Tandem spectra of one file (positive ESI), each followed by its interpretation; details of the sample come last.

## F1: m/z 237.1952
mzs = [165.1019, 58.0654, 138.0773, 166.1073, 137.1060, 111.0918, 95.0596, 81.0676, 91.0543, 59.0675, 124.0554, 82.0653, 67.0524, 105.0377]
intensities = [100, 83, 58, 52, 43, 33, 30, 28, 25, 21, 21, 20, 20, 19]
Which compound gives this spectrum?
Small ions: 111.0918 C6H11N2+, 91.0543 C7H7+, 82.0653 C5H8N+, 58.0654 C3H8N+. Commonly read as 91.0543 (benzyl or tropylium), though other structures fit. Ranked ion formulas (unconfirmed): C14H25N2O+, score 0.32. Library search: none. tR 96 s.

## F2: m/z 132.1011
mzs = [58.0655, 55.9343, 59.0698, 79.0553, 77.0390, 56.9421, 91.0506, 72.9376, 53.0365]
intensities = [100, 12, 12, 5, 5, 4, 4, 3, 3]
ann = ["C3H8N+ (C3H6O2 lost)", "", "", "C6H7+ (2 H2O + NH3 lost)", "", "", "", "", ""]
Which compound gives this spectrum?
Ion formula C6H14NO2+; adduct and structure open. Likely class: Carboxylic acids and derivatives. This scan alone may not settle the call. Confidence 0.98. tR 97 s.

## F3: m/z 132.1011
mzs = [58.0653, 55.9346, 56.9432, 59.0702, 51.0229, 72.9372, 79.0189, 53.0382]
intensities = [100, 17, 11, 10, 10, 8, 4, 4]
ann = ["C3H8N+ (C3H6O2 lost)", "", "", "", "C4H3+ (C2H11NO2 lost)", "", "", "C4H5+ (C2H9NO2 lost)"]
What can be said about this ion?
C6H14NO2+; most likely C6H13NO2 as [M+H]+. No structure assigned. Likely class: Carboxylic acids and derivatives. Confidence 0.72. tR 98 s.

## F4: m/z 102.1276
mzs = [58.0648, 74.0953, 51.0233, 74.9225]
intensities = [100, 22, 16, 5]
ann = ["C3H8N+ (C3H8 lost)", "C4H12N+ (C2H4 lost)", "", ""]
Annotation?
[M+H]+ of C6H15N, probably Triethylamine, CCN(CC)CC. Likely class: Organonitrogen compounds. Confidence 0.76. tR 99 s.
Ranked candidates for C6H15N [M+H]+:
  Triethylamine, CCN(CC)CC (0.76)
  other (0.24)

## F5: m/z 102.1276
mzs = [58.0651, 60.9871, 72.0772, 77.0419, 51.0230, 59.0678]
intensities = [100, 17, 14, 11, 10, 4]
ann = ["C3H8N+ (C3H8 lost)", "", "", "", "", ""]
Which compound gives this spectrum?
Tentatively Triethylamine, CCN(CC)CC (C6H15N, [M+H]+). Likely class: Organonitrogen compounds. Confidence 0.57. tR 102 s.
Ranked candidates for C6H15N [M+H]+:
  Triethylamine, CCN(CC)CC (0.57)
  other (0.43)

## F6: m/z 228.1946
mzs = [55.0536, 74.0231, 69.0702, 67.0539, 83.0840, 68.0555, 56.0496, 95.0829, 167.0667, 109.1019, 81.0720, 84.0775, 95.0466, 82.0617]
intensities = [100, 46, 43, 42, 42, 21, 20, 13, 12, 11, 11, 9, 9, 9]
ann = ["C4H7+ (C9H19NO2 lost)", "C2H4NO2+ (C11H22 lost)", "C5H9+ (C8H17NO2 lost)", "C5H7+ (C8H19NO2 lost)", "C6H11+ (C7H15NO2 lost)", "", "C3H6N+ (C10H20O2 lost)", "", "", "C8H13+ (C5H13NO2 lost)", "", "", "", ""]
What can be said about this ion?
C13H26NO2+; most likely C13H25NO2 as [M+H]+. No structure assigned. Confidence 0.81. tR 103 s.

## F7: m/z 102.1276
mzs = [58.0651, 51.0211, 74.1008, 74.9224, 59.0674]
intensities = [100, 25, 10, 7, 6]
ann = ["C3H8N+ (C3H8 lost)", "", "", "", ""]
Which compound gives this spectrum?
C6H16N+; most likely C6H15N as [M+H]+. No structure assigned. Likely class: Organonitrogen compounds. This scan alone may not settle the call. Confidence 0.91. tR 103 s.
Ranked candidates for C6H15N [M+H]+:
  Triethylamine, CCN(CC)CC (0.34)
  1,3-Dimethylbutylamine, CC(C)CC(C)N (0.09)
  Dipropylamine, CCCNCCC (0.08)
  N,N-dimethylbutylamine, CCCCN(C)C (0.05)
  other (0.44)

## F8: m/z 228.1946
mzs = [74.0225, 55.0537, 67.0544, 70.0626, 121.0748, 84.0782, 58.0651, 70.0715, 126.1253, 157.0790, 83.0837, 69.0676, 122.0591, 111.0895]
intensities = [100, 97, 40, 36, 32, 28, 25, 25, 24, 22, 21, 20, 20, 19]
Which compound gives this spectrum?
C13H26NO2+; most likely C13H25NO2 as [M+H]+. No structure assigned. Some main peaks are unassigned, so the spectrum may be mixed. tR 104 s.

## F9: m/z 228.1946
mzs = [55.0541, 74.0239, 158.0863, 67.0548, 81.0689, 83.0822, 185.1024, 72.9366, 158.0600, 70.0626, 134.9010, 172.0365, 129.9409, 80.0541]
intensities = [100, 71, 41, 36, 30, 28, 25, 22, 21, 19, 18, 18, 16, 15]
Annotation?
C13H26NO2+; most likely C13H25NO2 as [M+H]+. No structure assigned. Some main peaks are unassigned, so the spectrum may be mixed. tR 104 s.

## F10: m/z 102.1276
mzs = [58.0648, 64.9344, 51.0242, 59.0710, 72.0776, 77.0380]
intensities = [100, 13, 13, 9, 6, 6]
ann = ["C3H8N+ (C3H8 lost)", "", "", "", "", ""]
Identity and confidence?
Tentatively Triethylamine, CCN(CC)CC (C6H15N, [M+H]+). Likely class: Organonitrogen compounds. Confidence 0.57. tR 106 s.
Ranked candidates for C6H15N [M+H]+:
  Triethylamine, CCN(CC)CC (0.57)
  other (0.43)

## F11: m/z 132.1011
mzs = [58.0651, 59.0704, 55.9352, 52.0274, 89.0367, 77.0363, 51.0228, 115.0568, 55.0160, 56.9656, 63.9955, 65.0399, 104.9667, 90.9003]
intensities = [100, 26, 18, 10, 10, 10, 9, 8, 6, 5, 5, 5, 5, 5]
ann = ["C3H8N+ (C3H6O2 lost)", "", "", "", "", "", "C4H3+ (C2H11NO2 lost)", "", "", "", "", "C5H5+ (CH9NO2 lost)", "", ""]
Which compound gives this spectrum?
Ion formula C6H14NO2+; adduct and structure open. Likely class: Carboxylic acids and derivatives. This scan alone may not settle the call. Confidence 0.98. tR 107 s.

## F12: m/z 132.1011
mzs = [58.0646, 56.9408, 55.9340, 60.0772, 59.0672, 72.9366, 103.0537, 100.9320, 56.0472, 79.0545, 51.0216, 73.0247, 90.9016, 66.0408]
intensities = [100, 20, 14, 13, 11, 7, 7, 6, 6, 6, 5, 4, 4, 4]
ann = ["C3H8N+ (C3H6O2 lost)", "", "", "", "", "", "", "", "", "C6H7+ (2 H2O + NH3 lost)", "C4H3+ (C2H11NO2 lost)", "", "", ""]
Which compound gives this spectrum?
C6H14NO2+; most likely C6H13NO2 as [M+H]+. No structure assigned. Likely class: Carboxylic acids and derivatives. Confidence 0.71. tR 107 s.

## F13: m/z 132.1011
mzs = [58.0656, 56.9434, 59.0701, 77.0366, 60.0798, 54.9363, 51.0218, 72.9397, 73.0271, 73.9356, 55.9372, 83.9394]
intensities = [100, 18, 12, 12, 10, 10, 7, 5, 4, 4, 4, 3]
ann = ["C3H8N+ (C3H6O2 lost)", "", "", "", "C3H10N+ (C3H4O2 lost)", "", "C4H3+ (C2H11NO2 lost)", "", "C3H5O2+ (C3H9N lost)", "", "", ""]
What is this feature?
C6H14NO2+; most likely C6H13NO2 as [M+H]+. No structure assigned. Likely class: Carboxylic acids and derivatives. Confidence 0.71. tR 109 s.

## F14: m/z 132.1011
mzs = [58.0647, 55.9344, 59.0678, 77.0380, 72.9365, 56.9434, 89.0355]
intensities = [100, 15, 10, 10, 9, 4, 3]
ann = ["C3H8N+ (C3H6O2 lost)", "", "", "", "", "", ""]
Annotation?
C6H14NO2+; most likely C6H13NO2 as [M+H]+. No structure assigned. Likely class: Carboxylic acids and derivatives. Confidence 0.71. tR 110 s.

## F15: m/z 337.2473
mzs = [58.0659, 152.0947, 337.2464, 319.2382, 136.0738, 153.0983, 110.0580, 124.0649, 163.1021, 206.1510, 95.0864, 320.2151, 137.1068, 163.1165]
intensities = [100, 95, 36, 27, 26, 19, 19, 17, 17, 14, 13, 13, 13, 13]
ann = ["C3H8N+", "", "C19H33N2O3+ precursor", "C19H31N2O2+ (H2O lost)", "", "", "", "", "", "", "C7H11+", "", "C8H13N2+", ""]
Best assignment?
Tentative composition C19H33N2O3+. Confidence 0.59. tR 113 s.
Ranked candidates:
  CC(=O)Oc1c(C)c(C)c2c(c1C)CCC(C)(CCN(C)C)O2 as [M+NH4]+ (0.09)
  CC1(C)CC2(CC(C)(C)N1)OC1(CCCCC1)N(CC1CO1)C2=O as [M+H]+ (0.04)
  other (0.87)

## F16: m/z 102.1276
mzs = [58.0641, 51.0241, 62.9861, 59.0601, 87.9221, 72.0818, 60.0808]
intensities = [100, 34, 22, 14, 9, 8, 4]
ann = ["C3H8N+ (C3H8 lost)", "", "", "", "", "C4H10N+ (C2H6 lost)", ""]
What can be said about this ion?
C6H16N+; most likely C6H15N as [M+H]+. No structure assigned. Likely class: Organonitrogen compounds. Confidence 0.87. tR 114 s.
Ranked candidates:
  Triethylamine, CCN(CC)CC as [M+H]+ (0.40)
  trimethyl(propyl)azanium, CCC[N+](C)(C)C as [M]+ (0.22)
  N,N-dimethylbutylamine, CCCCN(C)C as [M+H]+ (0.05)
  diethyl(dimethyl)azanium, CC[N+](C)(C)CC as [M]+ (0.04)
  other (0.29)

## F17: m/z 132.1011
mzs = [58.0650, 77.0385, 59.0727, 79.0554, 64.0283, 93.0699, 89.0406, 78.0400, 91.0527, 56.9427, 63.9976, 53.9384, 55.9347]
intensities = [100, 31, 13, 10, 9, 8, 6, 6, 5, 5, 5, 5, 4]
ann = ["C3H8N+ (C3H6O2 lost)", "", "", "C6H7+ (2 H2O + NH3 lost)", "", "", "", "", "", "", "", "", ""]
Annotation?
Ion formula C6H14NO2+; adduct and structure open. This scan alone may not settle the call. Confidence 0.98. tR 115 s.

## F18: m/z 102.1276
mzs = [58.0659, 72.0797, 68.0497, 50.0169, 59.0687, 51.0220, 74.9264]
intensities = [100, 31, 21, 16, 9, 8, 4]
ann = ["C3H8N+ (C3H8 lost)", "C4H10N+ (C2H6 lost)", "", "", "", "", ""]
Annotation?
[M+H]+ of C6H15N, probably Triethylamine, CCN(CC)CC. Likely class: Organonitrogen compounds. Confidence 0.73. tR 116 s.
Ranked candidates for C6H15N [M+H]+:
  Triethylamine, CCN(CC)CC (0.73)
  other (0.27)

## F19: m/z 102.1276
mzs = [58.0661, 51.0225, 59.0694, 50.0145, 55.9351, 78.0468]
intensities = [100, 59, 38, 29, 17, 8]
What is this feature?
[M+H]+ of C6H15N, probably Triethylamine, CCN(CC)CC. tR 119 s.

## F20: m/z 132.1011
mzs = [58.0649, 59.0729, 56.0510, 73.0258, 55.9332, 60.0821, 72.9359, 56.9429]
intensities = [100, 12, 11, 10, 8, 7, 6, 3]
ann = ["C3H8N+ (C3H6O2 lost)", "", "", "", "", "C3H10N+ (C3H4O2 lost)", "", ""]
Which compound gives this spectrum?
C6H14NO2+; most likely C6H13NO2 as [M+H]+. No structure assigned. Likely class: Carboxylic acids and derivatives. Confidence 0.71. tR 121 s.

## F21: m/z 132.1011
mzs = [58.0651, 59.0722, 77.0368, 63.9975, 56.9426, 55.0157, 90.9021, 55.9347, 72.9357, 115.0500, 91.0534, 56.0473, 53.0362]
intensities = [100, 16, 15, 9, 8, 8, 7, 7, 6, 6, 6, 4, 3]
ann = ["C3H8N+ (C3H6O2 lost)", "", "", "", "", "", "", "", "", "", "", "", ""]
What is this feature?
C6H14NO2+; most likely C6H13NO2 as [M+H]+. No structure assigned. Likely class: Carboxylic acids and derivatives. Confidence 0.71. tR 122 s.

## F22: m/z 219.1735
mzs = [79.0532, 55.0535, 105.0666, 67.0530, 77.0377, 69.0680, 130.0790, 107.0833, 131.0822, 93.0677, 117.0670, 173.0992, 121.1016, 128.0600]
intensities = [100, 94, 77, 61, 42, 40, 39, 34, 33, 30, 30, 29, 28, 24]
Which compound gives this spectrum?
Ion formula C15H23O+; adduct and structure open. Some main peaks are unassigned, so the spectrum may be mixed. tR 132 s.

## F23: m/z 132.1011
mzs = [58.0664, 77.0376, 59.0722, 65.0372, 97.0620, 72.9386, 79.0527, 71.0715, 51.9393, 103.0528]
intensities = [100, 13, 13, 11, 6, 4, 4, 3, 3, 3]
ann = ["C3H8N+ (C3H6O2 lost)", "", "", "C5H5+ (CH9NO2 lost)", "", "", "", "", "", ""]
Best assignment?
Ion formula C6H14NO2+; adduct and structure open. Likely class: Carboxylic acids and derivatives. This scan alone may not settle the call. Confidence 0.98. tR 133 s.

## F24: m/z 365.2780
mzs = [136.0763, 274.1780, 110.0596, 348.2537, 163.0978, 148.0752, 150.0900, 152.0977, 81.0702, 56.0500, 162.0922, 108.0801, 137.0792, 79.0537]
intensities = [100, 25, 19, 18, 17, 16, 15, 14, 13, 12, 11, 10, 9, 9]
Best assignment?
Neutral losses: NH3 to 348.2537. Small ions: 81.0702 C6H9+, 56.0500 C3H6N+. No confident formula. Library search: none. tR 133 s.

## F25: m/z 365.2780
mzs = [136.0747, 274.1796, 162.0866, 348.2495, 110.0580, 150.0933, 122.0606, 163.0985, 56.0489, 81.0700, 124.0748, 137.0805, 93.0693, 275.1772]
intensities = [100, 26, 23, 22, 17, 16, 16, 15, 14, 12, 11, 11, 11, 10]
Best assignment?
Small ions: 81.0700 C6H9+, 56.0489 C3H6N+. No confident formula. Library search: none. tR 134 s.

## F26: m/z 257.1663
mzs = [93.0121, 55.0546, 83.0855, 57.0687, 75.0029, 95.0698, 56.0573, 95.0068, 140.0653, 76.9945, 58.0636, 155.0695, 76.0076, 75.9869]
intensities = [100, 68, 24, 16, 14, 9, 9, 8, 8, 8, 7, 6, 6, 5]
ann = ["", "C4H7+", "C6H11+ (C7H14N2OS lost)", "C4H9+", "", "", "", "", "", "", "C3H8N+ (C10H17NOS lost)", "", "", ""]
Which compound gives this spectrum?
C13H25N2OS+; most likely C13H24N2OS as [M+H]+. No structure assigned. This scan alone may not settle the call. Confidence 0.75. tR 137 s.
Ranked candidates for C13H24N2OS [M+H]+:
  ON(C(=S)NC1CCCCC1)C1CCCCC1 (0.09)
  1,3-dicyclohexyl-1-sulfanylurea, O=C(NC1CCCCC1)N(S)C1CCCCC1 (0.04)
  cyclohexyl-(cyclohexylamino)carbamothioic S-acid, O=C(S)N(NC1CCCCC1)C1CCCCC1 (0.03)
  other (0.84)

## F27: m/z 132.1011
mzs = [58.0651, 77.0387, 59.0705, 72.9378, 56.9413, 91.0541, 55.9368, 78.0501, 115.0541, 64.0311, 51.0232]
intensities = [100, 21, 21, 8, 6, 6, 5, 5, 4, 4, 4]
ann = ["C3H8N+ (C3H6O2 lost)", "", "", "", "", "", "", "", "", "", ""]
What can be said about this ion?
C6H14NO2+; most likely C6H13NO2 as [M+H]+. No structure assigned. Likely class: Carboxylic acids and derivatives. Confidence 0.70. tR 137 s.

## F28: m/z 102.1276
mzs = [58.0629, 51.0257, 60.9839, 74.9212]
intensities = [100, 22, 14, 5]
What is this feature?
Ion formula C6H16N+; adduct and structure open. Some main peaks are unassigned, so the spectrum may be mixed. tR 138 s.

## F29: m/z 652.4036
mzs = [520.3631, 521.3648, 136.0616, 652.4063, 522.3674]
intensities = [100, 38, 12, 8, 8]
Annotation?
Neutral losses: C5H8O4 to 520.3631. Ranked ion formulas (unconfirmed): C35H58NO10+, score 0.32. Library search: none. tR 141 s.

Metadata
Organism listed for the study: Marine sponges, algae and tunicates
Study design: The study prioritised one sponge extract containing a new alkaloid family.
Material: marine sponge n-BuOH extract
Method: UPLC-QTOF MS/MS, Agilent 6545
Extract: n-BuOH partition of EtOH extract
Dataset: Marine Specimens Lab
